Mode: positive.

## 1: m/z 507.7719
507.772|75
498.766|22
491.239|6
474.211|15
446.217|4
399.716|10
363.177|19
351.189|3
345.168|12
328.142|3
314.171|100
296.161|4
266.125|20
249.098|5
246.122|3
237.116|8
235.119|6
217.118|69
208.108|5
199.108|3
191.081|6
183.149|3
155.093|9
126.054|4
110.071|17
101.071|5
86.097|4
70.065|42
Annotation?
Small ions: 155.093 C6H11N4O+, 110.071 C5H8N3+, 70.065 C4H8N+. Often a marker: 110.071 (histidine immonium), 70.065 (proline immonium); isomers are possible. Formula: undetermined. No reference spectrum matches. Retention 186 s.

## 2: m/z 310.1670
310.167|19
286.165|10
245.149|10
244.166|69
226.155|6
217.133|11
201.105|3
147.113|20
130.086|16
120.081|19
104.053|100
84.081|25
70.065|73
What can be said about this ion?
Small ions: 130.086 C6H12NO2+, 120.081 C8H10N+, 84.081 C5H10N+, 70.065 C4H8N+. Often a marker: 120.081 (phenylalanine immonium), 84.081 (lysine or pipecolate immonium), 70.065 (proline immonium); isomers are possible. Formula candidates: C13H28NO5S+ (66% of fragment height). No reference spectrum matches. Retention 186 s.

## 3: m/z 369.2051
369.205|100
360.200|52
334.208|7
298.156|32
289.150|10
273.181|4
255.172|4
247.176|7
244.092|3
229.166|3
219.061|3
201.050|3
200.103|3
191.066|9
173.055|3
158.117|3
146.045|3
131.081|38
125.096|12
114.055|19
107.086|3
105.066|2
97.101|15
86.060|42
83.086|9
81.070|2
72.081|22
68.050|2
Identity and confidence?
Small ions: 158.117 C8H16NO2+, 131.081 C5H11N2O2+, 125.096 C8H13O+, 114.055 C5H8NO2+, 97.101 C7H13+, 86.060 C4H8NO+, 83.086 C6H11+, 72.081 C4H10N+. Formula: undetermined. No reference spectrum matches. Retention 187 s.

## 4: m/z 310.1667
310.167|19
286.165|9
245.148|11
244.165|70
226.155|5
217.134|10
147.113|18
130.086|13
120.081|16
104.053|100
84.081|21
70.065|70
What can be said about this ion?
Small ions: 130.086 C6H12NO2+, 120.081 C8H10N+, 84.081 C5H10N+, 70.065 C4H8N+. Often a marker: 120.081 (phenylalanine immonium), 84.081 (lysine or pipecolate immonium), 70.065 (proline immonium); isomers are possible. Formula: undetermined. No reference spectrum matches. Retention 187 s.

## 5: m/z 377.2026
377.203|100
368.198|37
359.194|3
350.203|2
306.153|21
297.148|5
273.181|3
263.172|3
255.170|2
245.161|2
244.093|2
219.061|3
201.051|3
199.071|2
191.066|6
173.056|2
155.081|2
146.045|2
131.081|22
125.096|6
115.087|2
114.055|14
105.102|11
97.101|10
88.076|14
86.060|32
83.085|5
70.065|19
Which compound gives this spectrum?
Small ions: 131.081 C5H11N2O2+, 125.096 C8H13O+, 114.055 C5H8NO2+, 105.102 C4H13N2O+, 97.101 C7H13+, 88.076 C4H10NO+, 86.060 C4H8NO+, 70.065 C4H8N+. Often a marker: 70.065 (proline immonium); isomers are possible. Formula: undetermined. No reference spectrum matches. Retention 188 s.

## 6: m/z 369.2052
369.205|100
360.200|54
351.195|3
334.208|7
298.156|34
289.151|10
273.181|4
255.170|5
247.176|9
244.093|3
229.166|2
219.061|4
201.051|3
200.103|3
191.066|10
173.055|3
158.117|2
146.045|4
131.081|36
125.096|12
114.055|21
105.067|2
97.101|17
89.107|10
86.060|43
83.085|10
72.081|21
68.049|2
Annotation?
Small ions: 131.081 C5H11N2O2+, 125.096 C8H13O+, 114.055 C5H8NO2+, 97.101 C7H13+, 89.107 C4H13N2+, 86.060 C4H8NO+, 83.085 C6H11+, 72.081 C4H10N+. Formula: undetermined. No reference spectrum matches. Retention 188 s.

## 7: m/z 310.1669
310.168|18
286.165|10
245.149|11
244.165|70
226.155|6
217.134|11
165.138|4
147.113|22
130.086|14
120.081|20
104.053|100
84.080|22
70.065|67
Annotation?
Small ions: 130.086 C6H12NO2+, 120.081 C8H10N+, 84.080 C5H10N+, 70.065 C4H8N+. Often a marker: 120.081 (phenylalanine immonium), 84.080 (lysine or pipecolate immonium), 70.065 (proline immonium); isomers are possible. Formula: undetermined. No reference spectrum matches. Retention 188 s.

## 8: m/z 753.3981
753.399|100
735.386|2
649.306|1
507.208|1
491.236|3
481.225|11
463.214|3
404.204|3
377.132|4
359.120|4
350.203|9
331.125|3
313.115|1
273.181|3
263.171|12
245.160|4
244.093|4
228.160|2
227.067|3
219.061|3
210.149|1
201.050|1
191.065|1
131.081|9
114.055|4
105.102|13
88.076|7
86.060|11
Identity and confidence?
Small ions: 131.081 C5H11N2O2+, 114.055 C5H8NO2+, 105.102 C4H13N2O+, 88.076 C4H10NO+, 86.060 C4H8NO+. Formula: undetermined. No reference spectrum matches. Retention 189 s.

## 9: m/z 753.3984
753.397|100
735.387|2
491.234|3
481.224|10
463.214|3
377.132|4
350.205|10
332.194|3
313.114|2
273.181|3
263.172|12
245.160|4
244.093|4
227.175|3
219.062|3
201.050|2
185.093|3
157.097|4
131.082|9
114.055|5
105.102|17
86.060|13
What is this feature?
Mass differences fit H2O to 735.387. Small ions: 131.082 C5H11N2O2+, 114.055 C5H8NO2+, 105.102 C4H13N2O+, 86.060 C4H8NO+. Formula: undetermined. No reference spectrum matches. Retention 191 s.

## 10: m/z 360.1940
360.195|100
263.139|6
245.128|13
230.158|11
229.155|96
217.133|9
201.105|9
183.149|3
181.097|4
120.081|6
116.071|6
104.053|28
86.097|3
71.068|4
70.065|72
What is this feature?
Assigned ions: 245.128 C14H17N2O2+, 229.155 C11H21N2O3+, 104.053 C4H10NS+, 70.065 C4H8N+. Ion C16H30N3O4S+, likely [M+H]+ of C16H29N3O4S; structure open. Retention 192 s.
Possible structures for C16H29N3O4S [M+H]+ (probability): Met-Pro-Ile, CCC(C)C(NC(=O)C1CCCN1C(=O)C(N)CCSC)C(=O)O (0.13) | Met-Pro-Leu, CSCCC(N)C(=O)N1CCCC1C(=O)NC(CC(C)C)C(=O)O (0.08) | Met-Ile-Pro, CCC(C)C(NC(=O)C(N)CCSC)C(=O)N1CCCC1C(=O)O (0.07) | Met-Leu-Pro, CSCCC(N)C(=O)NC(CC(C)C)C(=O)N1CCCC1C(=O)O (0.03) | other (0.69)

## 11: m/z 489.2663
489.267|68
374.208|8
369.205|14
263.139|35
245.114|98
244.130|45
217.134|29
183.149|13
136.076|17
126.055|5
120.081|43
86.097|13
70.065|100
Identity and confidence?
Small ions: 136.076 C8H10NO+, 126.055 C6H8NO2+, 120.081 C8H10N+, 86.097 C5H12N+, 70.065 C4H8N+. Often a marker: 136.076 (tyrosine immonium), 120.081 (phenylalanine immonium), 70.065 (proline immonium); isomers are possible. Formula: undetermined. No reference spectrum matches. Retention 193 s.

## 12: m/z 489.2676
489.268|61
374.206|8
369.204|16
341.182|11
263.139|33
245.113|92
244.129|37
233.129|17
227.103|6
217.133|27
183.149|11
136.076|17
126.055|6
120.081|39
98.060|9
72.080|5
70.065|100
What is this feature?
Ion C25H37N4O6+, likely [M+H]+ of C25H36N4O6; structure open. A better scan would help confirm this. Retention 195 s.
Possible structures for C25H36N4O6 [M+H]+ (probability): CC(C)CC(N)C(=O)N1CCCC1C(=O)NC(Cc1ccc(O)cc1)C(=O)N1CCCC1C(=O)O (0.27) | CCC(C)C(N)C(=O)N1CCCC1C(=O)NC(Cc1ccc(O)cc1)C(=O)N1CCCC1C(=O)O (in silico) (0.04) | other (0.69)

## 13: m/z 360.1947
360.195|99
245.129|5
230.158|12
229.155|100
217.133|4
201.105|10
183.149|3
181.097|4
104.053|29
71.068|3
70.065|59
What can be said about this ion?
Fragment formulas: 229.155 C11H21N2O3+, 104.053 C4H10NS+, 70.065 C4H8N+. Ion C16H30N3O4S+, likely [M+H]+ of C16H29N3O4S; structure open. Likely class: Carboxylic acids and derivatives. Retention 195 s.
Possible structures for C16H29N3O4S [M+H]+ (probability): Met-Pro-Leu, CSCCC(N)C(=O)N1CCCC1C(=O)NC(CC(C)C)C(=O)O (0.20) | Met-Pro-Ile, CCC(C)C(NC(=O)C1CCCN1C(=O)C(N)CCSC)C(=O)O (0.17) | other (0.63)

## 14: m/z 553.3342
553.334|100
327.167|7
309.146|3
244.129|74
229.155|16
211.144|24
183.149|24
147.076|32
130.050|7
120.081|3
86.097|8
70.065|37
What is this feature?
Peaks explained: 244.129 C10H18N3O4+, 147.076 C5H11N2O3+, 70.065 C4H8N+. Tentatively CC(C)CC(N)C(=O)N1CCCC1C(=O)NC(C(=O)N1CCCC1C(=O)NC(CCC(N)=O)C(=O)O)C(C)C or a related isomer (C26H44N6O7, [M+H]+). Retention 196 s.
Possible structures for C26H44N6O7 [M+H]+ (probability): CC(C)CC(N)C(=O)N1CCCC1C(=O)NC(C(=O)N1CCCC1C(=O)NC(CCC(N)=O)C(=O)O)C(C)C (0.53) | other (0.47)

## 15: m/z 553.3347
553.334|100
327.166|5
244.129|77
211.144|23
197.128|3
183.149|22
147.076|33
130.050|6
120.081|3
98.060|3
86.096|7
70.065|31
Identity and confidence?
Fragment formulas: 244.129 C10H18N3O4+, 211.144 C11H19N2O2+, 147.076 C5H11N2O3+, 70.065 C4H8N+. Tentatively CC(C)CC(N)C(=O)N1CCCC1C(=O)NC(C(=O)N1CCCC1C(=O)NC(CCC(N)=O)C(=O)O)C(C)C or a related isomer (C26H44N6O7, [M+H]+). Retention 197 s.
Possible structures for C26H44N6O7 [M+H]+ (probability): CC(C)CC(N)C(=O)N1CCCC1C(=O)NC(C(=O)N1CCCC1C(=O)NC(CCC(N)=O)C(=O)O)C(C)C (0.54) | other (0.46)

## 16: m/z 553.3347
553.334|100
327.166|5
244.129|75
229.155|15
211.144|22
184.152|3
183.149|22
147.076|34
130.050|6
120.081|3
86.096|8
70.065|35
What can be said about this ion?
Fragments: 244.129 C10H18N3O4+, 70.065 C4H8N+. Tentatively CC(C)CC(N)C(=O)N1CCCC1C(=O)NC(C(=O)N1CCCC1C(=O)NC(CCC(N)=O)C(=O)O)C(C)C or a related isomer (C26H44N6O7, [M+H]+). Retention 198 s.
Possible structures for C26H44N6O7 [M+H]+ (probability): CC(C)CC(N)C(=O)N1CCCC1C(=O)NC(C(=O)N1CCCC1C(=O)NC(CCC(N)=O)C(=O)O)C(C)C (0.53) | other (0.47)

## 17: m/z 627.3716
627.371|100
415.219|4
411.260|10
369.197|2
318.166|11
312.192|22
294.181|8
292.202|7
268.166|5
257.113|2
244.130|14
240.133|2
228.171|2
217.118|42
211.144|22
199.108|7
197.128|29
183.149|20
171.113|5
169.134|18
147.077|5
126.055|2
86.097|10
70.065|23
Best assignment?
Main product ions: 197.128 C10H17N2O2+, 70.065 C4H8N+. Tentatively CCC(C)C(NC(=O)C1CCCN1C(=O)C(N)C(C)C)C(=O)NC(C(=O)N1CCCC1C(=O)NC(C(=O)O)C(C)O)C(C)O or a related isomer (C29H50N6O9, [M+H]+). Likely class: Polypeptides. Retention 199 s.
Possible structures for C29H50N6O9 [M+H]+ (probability): CCC(C)C(NC(=O)C1CCCN1C(=O)C(N)C(C)C)C(=O)NC(C(=O)N1CCCC1C(=O)NC(C(=O)O)C(C)O)C(C)O (0.12) | CC(C)CC(NC(=O)C1CCCN1C(=O)C(N)C(C)C)C(=O)NC(C(=O)N1CCCC1C(=O)NC(C(=O)O)C(C)O)C(C)O (in silico) (0.03) | other (0.85)

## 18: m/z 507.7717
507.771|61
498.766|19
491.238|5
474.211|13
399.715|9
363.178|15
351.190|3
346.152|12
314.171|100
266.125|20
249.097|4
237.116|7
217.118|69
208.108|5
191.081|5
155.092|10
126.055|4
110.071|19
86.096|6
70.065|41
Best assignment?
Small ions: 155.092 C6H11N4O+, 110.071 C5H8N3+, 86.096 C5H12N+, 70.065 C4H8N+. Often a marker: 110.071 (histidine immonium), 70.065 (proline immonium); isomers are possible. Formula: undetermined. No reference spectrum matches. Retention 199 s.

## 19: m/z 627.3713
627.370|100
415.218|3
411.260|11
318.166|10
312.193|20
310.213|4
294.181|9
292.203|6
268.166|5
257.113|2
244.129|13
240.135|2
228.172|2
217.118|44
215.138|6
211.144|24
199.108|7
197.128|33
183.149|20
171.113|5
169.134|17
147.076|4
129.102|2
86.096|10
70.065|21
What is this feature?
Fragments: 211.144 C11H19N2O2+, 197.128 C10H17N2O2+, 70.065 C4H8N+. Tentatively CCC(C)C(NC(=O)C1CCCN1C(=O)C(N)C(C)C)C(=O)NC(C(=O)N1CCCC1C(=O)NC(C(=O)O)C(C)O)C(C)O or a related isomer (C29H50N6O9, [M+H]+). Likely class: Polypeptides. Retention 200 s.
Possible structures for C29H50N6O9 [M+H]+ (probability): CCC(C)C(NC(=O)C1CCCN1C(=O)C(N)C(C)C)C(=O)NC(C(=O)N1CCCC1C(=O)NC(C(=O)O)C(C)O)C(C)O (0.12) | CC(C)CC(NC(=O)C1CCCN1C(=O)C(N)C(C)C)C(=O)NC(C(=O)N1CCCC1C(=O)NC(C(=O)O)C(C)O)C(C)O (in silico) (0.03) | other (0.85)

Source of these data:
Sample origin: Burkholderia cenocepacia
Acquired on: impact II
Study design: Three clinical Burkholderia cenocepacia strains were grown in synthetic cystic fibrosis sputum medium (SCFM2) and LB, with or without trimethoprim, and harvested at 24 and 48 h. The study compares secondary metabolite production across medium, antibiotic and strain.
Preparation in this study: Cultures extracted by ethyl acetate liquid-liquid or C18 SPE; dried extracts in 80% MeOH; Kinetex C18 UHPLC, water/MeCN with formic acid, Bruker Impact II Qq-TOF, positive ESI, data-dependent MS/MS.
Sample: medium: LB; extract: C18 solid-phase extraction; dose: 30 uM; time: 24 h; strain: K56-2
Data set: Burkholderia trimethoprim SCFM2vsLB
Repository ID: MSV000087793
